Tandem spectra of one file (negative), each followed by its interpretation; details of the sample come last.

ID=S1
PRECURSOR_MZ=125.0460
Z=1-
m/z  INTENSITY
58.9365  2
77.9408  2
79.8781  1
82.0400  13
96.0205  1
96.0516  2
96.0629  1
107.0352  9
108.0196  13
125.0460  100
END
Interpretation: Best ion formula, uncertain: C3H9O5-. Elutes at 7.3 min.

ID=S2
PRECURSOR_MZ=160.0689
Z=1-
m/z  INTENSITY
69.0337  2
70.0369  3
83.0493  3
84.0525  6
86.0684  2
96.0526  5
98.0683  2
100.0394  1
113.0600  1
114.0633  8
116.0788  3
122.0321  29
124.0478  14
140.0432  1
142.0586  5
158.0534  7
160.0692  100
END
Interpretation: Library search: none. Formula: undetermined. Losses from the precursor: H2O to 142.0586, 2 H2O to 124.0478, CH2O2 to 114.0633, CH2O2 + H2O to 96.0526. Elutes at 9.0 min.

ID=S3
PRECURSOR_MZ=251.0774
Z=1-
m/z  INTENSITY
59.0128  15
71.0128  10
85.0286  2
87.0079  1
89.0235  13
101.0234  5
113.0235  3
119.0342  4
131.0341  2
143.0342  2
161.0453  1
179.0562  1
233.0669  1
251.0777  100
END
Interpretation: Composition C9H15O8-; not identified further. This scan alone may not settle the call. Elutes at 9.4 min.

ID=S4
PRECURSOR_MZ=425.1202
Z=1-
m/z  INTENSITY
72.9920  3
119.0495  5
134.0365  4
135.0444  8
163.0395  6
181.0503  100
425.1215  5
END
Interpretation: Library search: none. Formula: undetermined. Elutes at 7.0 min.

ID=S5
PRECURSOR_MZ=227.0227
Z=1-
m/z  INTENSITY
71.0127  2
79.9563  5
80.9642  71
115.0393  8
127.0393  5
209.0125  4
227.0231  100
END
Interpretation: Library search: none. Formula: undetermined. Losses from the precursor: C6H10O4 to 80.9642. Fragments with one fitting formula: 115.0393 C5H7O3-. Elutes at 9.1 min.

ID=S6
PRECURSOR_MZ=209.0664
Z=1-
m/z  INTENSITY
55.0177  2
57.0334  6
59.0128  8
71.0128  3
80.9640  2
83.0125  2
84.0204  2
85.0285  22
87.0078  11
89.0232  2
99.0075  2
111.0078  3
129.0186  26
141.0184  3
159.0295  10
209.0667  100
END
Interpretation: Best ion formula, uncertain: C7H13O7-. This ion alone may not settle the call. Elutes at 8.9 min.

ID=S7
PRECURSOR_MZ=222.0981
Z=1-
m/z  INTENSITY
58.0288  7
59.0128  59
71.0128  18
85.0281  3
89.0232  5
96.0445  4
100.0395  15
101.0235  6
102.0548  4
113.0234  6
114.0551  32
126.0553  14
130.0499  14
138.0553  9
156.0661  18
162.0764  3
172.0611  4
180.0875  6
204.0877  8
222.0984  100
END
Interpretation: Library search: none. Formula: undetermined. Losses from the precursor: H2O to 204.0877, C2H2O to 180.0875. Elutes at 8.7 min.

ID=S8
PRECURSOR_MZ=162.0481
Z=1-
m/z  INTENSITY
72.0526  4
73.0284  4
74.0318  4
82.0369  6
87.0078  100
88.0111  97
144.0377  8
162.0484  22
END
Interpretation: Best ion formula, uncertain: C6H9O5-. The selected precursor is its M+1 isotope peak. Elutes at 6.8 min.

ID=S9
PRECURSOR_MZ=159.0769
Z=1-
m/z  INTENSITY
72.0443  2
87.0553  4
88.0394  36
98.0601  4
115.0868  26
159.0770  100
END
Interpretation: Best ion formula, uncertain: C6H11N2O3-. This scan alone may not settle the call. Elutes at 8.2 min.

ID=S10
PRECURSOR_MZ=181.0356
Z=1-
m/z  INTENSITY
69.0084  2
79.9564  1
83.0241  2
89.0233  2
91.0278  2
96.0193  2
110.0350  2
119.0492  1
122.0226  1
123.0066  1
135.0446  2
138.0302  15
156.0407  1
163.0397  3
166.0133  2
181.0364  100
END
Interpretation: Best ion formula, uncertain: C6H5N4O3-. This spectrum alone may not be enough to confirm it. Confidence 0.65. Elutes at 7.5 min.
Annotated peaks: 181.0364 C6H5N4O3- (precursor); 138.0302 C5H4N3O2-
Structure candidates for C6H6N4O3 [M-H]-, most likely first: 7-Methyluric acid, Cn1c(=O)[nH]c2[nH]c(=O)[nH]c(=O)c21, p=0.24; 9-Methyluric acid, Cn1c(=O)[nH]c2c(=O)[nH]c(=O)[nH]c21, p=0.06; 5-methyl-3,7-dihydropurine-2,6,8-trione, CC12NC(=O)N=C1NC(=O)NC2=O, p=0.03; 3-methyluric acid, Cn1c(=O)[nH]c(=O)c2[nH]c(=O)[nH]c21, p=0.03; other, p=0.64

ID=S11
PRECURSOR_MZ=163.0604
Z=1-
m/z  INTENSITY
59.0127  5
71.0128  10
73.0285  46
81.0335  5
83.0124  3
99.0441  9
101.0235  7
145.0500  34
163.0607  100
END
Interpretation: Best ion formula, uncertain: C6H11O5-. Possibly formed in the source. Elutes at 9.2 min.

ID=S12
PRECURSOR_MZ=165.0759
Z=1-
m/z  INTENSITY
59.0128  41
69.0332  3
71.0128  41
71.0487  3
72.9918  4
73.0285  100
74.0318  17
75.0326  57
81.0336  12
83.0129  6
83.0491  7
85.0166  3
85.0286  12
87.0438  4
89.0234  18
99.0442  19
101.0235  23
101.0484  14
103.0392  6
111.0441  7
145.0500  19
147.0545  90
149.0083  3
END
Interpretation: Composition C6H13O5-; not identified further. This scan alone may not settle the call. The spectrum may be mixed. Elutes at 8.0 min.

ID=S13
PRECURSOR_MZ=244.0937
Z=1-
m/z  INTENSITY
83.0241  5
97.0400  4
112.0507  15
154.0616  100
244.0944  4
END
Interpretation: Ion C9H14N3O5-, likely [M-H]- of C9H15N3O5; structure open. Confidence 0.85. Elutes at 9.1 min.
Annotated peaks: 244.0944 C9H14N3O5- (precursor); 154.0616 C6H8N3O2-
Structure candidates for C9H15N3O5 [M-H]-, most likely first: NC1=NC(=O)N(C2OC(CO)C(O)C2O)CC1, p=0.17; other, p=0.83

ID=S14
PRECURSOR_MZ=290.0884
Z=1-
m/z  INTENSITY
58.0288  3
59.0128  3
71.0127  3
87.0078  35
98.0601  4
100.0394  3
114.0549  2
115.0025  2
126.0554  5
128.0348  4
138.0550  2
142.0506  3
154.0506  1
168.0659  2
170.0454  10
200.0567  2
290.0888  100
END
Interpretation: Composition C11H16NO8-; not identified further. This scan alone may not settle the call. Elutes at 8.9 min.

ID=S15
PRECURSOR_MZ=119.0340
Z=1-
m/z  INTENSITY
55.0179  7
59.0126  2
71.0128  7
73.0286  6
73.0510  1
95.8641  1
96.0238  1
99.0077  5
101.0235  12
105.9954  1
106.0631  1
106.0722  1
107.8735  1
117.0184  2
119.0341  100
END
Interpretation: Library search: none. Formula: undetermined. Losses from the precursor: H2O to 101.0235, CH2O2 to 73.0286, C2H4O2 to 59.0126, CH2O2 + H2O to 55.0179. Elutes at 8.2 min.

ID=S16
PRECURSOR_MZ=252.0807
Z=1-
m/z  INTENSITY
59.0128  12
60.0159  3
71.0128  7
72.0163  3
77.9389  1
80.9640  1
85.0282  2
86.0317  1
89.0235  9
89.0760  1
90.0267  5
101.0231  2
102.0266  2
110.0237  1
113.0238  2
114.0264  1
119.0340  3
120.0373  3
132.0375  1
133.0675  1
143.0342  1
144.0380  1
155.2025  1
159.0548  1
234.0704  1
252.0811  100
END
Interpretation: Composition C9H15O8-; not identified further. The selected precursor is its M+1 isotope peak. Elutes at 9.5 min.

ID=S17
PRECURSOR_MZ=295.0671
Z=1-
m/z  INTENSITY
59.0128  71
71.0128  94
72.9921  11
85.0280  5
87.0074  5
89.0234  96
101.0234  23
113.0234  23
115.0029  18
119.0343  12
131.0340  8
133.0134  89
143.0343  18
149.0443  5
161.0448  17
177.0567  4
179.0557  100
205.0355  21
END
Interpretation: Best ion formula, uncertain: C10H15O10-. This ion alone may not settle the call. Elutes at 9.7 min.

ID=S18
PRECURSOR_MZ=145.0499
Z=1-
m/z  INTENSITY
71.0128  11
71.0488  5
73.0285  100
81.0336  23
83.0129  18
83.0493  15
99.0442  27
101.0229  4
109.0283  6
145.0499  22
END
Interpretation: Best ion formula, uncertain: C6H9O4-. This ion alone may not settle the call. Elutes at 8.0 min.

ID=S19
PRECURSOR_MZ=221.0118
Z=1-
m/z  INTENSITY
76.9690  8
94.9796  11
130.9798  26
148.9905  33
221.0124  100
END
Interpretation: Reads as inorganic or metal-containing ion. Confidence 0.80. Elutes at 7.5 min.

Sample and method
Organism: Homo sapiens
Instrument: Thermo Q Exactive HF hybrid Orbitrap
Preparation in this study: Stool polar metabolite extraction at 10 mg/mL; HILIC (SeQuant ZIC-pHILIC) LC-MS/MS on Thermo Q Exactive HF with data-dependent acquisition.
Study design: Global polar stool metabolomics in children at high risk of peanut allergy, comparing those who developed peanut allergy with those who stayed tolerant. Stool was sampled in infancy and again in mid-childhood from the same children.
Sample metadata: time: infancy; clinical group: peanut allergic; material: feces; chromatography: HILIC; SeQuant ZIC-pHILIC (150 x 2.1 mm,5um)
Data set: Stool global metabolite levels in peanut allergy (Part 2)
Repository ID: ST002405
